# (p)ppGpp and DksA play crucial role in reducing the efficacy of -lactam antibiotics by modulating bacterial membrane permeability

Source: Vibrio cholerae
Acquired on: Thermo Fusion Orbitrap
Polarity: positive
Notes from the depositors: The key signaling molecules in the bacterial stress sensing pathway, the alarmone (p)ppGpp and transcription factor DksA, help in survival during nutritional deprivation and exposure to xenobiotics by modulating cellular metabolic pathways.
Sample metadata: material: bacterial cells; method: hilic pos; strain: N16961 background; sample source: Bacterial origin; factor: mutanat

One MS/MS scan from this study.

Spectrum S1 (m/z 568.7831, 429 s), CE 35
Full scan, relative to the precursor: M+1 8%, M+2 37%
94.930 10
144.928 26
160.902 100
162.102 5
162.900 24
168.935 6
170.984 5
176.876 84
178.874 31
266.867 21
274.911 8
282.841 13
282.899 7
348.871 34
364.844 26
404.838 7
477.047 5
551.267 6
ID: Reads as inorganic or metal-containing ion. (p = 0.80)
